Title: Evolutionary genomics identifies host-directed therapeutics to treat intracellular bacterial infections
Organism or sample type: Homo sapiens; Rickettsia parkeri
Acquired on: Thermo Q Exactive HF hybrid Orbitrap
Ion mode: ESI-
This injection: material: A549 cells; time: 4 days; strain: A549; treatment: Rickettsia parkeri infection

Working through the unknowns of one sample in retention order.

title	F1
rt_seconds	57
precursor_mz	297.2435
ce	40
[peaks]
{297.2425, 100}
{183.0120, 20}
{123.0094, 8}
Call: Ion formula C18H33O3-; adduct and structure open. A better scan would help confirm this.

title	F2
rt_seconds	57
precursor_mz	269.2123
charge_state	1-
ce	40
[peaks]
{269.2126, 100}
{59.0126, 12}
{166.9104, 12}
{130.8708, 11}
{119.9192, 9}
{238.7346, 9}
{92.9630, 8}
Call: Tentative composition C16H29O3-. A better scan would help confirm this.

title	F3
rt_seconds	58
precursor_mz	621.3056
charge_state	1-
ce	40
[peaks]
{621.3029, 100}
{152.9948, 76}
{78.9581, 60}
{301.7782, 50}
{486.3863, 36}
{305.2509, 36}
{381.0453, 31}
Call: Ion C29H50O12P-, likely [M-H]- of C29H51O12P; structure open.

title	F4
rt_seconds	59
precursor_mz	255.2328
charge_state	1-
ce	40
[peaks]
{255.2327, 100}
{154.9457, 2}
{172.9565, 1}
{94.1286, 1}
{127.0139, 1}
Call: Tentative composition C16H31O2-.

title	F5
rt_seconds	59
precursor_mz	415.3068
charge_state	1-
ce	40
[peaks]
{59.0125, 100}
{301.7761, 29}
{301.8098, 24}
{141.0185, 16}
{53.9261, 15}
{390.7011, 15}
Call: Tentative composition C23H43O6-. A better scan would help confirm this.

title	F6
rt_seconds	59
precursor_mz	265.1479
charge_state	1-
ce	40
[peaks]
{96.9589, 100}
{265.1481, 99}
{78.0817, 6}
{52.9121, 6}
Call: Tentative composition C12H25O4S-.

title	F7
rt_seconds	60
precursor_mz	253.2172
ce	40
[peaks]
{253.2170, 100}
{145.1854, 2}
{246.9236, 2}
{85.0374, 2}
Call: Tentative composition C16H29O2-. Possibly formed in the source.

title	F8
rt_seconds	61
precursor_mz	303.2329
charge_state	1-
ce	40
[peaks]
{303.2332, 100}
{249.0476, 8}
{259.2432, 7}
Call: Losses from the precursor: CO2 to 259.2432. Ion formula C20H31O2-; adduct and structure open. A better scan would help confirm this.

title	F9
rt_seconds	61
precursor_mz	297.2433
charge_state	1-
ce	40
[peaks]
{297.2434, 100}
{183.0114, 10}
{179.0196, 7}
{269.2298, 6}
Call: Ion formula C18H33O3-; adduct and structure open. A better scan would help confirm this.

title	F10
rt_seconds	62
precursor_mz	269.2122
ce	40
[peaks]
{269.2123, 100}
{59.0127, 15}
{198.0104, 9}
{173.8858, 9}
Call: Tentative composition C16H29O3-. A better scan would help confirm this.

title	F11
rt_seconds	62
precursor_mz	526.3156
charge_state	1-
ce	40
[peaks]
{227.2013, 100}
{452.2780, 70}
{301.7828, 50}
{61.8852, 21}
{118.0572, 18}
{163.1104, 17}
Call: Tentative composition C24H49NO9P-. Likely class: Glycerophospholipids.

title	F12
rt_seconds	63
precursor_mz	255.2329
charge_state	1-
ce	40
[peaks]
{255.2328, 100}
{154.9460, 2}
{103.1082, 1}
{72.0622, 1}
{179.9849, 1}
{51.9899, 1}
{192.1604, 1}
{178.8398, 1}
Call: Tentative composition C16H31O2-. A better scan would help confirm this.

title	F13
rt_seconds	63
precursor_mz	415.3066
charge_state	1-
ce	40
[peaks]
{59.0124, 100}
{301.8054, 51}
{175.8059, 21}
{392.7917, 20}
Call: Tentative composition C23H43O6-.

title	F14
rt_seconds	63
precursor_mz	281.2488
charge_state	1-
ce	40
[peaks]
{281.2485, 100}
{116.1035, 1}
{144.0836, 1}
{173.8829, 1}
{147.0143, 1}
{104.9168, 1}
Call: Ion formula C18H33O2-; adduct and structure open.

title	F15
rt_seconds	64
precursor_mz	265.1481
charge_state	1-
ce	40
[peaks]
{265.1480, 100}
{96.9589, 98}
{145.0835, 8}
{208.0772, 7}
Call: Tentative composition C12H25O4S-.
Candidates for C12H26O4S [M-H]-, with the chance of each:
  0.30 Dodecyl sulfate, CCCCCCCCCCCCOS(=O)(=O)O
  0.70 something else
